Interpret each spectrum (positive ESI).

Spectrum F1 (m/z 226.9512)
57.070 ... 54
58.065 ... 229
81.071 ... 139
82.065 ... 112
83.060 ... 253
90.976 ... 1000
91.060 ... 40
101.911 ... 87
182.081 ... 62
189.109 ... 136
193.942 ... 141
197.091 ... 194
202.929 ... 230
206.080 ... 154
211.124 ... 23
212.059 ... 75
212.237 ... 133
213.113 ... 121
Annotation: Unknown. RT = 867 s

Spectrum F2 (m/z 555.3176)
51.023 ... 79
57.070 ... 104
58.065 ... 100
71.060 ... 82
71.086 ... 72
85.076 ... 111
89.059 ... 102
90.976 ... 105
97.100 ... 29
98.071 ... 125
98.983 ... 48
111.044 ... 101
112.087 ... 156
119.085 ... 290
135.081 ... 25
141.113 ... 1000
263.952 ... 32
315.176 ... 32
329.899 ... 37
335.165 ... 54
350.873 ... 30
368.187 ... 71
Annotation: Fragments with one fitting formula: 141.113 C6H13N4+, 119.085 C9H11+, 111.044 C6H7O2+, 98.071 C4H8N3+, 89.059 C4H9O2+, 85.076 C4H9N2+, 71.086 C5H11+, 71.060 C3H7N2+, 58.065 C3H8N+, 57.070 C4H9+, 51.023 C4H3+. RT = 867 s

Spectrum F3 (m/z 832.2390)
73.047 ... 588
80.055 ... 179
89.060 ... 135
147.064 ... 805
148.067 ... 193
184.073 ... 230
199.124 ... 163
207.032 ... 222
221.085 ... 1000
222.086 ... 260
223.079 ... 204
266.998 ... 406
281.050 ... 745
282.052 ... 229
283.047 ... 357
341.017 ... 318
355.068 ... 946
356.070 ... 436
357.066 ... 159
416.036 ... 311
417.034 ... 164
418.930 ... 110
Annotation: Fragments with one fitting formula: 89.060 C4H9O2+. RT = 867 s

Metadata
Organism or sample type: Tunicata
Mass spectrometer: 6545 Q-TOF LC/MS
Study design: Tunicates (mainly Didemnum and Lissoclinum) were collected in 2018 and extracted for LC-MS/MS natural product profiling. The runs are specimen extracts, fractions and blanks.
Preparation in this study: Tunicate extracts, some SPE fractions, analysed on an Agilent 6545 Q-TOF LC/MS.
Method: Agilent 6545 Q-TOF LC/MS
Material: tunicate
Study: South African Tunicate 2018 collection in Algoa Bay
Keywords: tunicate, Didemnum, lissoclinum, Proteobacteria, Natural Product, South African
